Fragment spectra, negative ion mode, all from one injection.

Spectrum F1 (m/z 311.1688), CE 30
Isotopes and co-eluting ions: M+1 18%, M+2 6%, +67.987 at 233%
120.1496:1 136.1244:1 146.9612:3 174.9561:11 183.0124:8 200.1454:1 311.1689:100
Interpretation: Tentative composition C17H27O3S-. A better scan would help confirm this. Observed at 531 s.

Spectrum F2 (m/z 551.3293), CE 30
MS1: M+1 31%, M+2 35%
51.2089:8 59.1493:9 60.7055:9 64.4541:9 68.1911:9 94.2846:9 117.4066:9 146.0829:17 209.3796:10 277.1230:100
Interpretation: Likely formula C27H52N2O5S ([M+Cl]-, ion C27H52ClN2O5S-). Observed at 528 s.

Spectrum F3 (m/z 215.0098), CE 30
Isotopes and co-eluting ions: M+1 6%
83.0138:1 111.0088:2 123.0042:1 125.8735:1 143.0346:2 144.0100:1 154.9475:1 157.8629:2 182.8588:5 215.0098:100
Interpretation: Tentative composition C10H3N2O4-. A better scan would help confirm this. Observed at 528 s.

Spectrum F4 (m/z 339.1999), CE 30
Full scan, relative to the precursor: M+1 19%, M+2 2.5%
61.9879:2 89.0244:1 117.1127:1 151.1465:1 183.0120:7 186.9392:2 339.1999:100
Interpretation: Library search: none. Tentative formulas, best first: C19H31O3S- (44% of fragment height). Observed at 523 s.

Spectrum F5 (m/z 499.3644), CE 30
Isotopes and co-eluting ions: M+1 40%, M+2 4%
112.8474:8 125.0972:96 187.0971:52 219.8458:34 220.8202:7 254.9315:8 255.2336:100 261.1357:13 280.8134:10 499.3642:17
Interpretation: Tentative composition C28H51O7-. Observed at 529 s.
Peak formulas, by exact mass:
  499.3642 C28H51O7- precursor
  255.2336 C16H31O2-
  187.0971 C9H15O4-
  125.0972 C8H13O-

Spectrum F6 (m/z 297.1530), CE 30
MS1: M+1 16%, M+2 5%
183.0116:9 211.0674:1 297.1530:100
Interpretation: Likely formula C16H26O3S ([M-H]-, ion C16H25O3S-). A better scan would help confirm this. Observed at 525 s.
Possible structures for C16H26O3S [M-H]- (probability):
  4-decan-3-ylbenzenesulfonic acid, CCCCCCCC(CC)c1ccc(S(=O)(=O)O)cc1 (13%)
  C10-LAS, CCCCCCC(CCC)c1ccc(S(=O)(=O)O)cc1 (3%)
  something else (84%)
Peak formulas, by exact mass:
  297.1530 C16H25O3S- precursor
  183.0116 C8H7O3S-

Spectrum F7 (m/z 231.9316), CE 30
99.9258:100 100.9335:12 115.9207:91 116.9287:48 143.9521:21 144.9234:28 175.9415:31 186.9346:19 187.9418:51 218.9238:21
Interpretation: Likely inorganic or metal-containing ion. Observed at 525 s.

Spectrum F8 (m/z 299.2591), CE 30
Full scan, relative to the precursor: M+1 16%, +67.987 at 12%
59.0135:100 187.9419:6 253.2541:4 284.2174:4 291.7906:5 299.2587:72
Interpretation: A weak lead: FA 18:0;O, C18H36O3, [M-H]-. Observed at 527 s.
Peak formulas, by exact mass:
  299.2587 C18H35O3- precursor
  253.2541 C17H33O- loss of CH2O2
  59.0135 C2H3O2-

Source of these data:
Acquired on: Thermo Q Exactive Orbitrap
Study design: Heart lipidomics of wild type and CHCHD10 S55L heterozygous knock-in mice fed a control or high fat diet from in utero until 75 days. The study tests how high fat diet alters the heart lipid profile in mutant versus wild type mice.
Run type: pooled QC
Method: negative mode
Sample: treatment: High Fat Diet; sample source: Heart; material: Heart
Project: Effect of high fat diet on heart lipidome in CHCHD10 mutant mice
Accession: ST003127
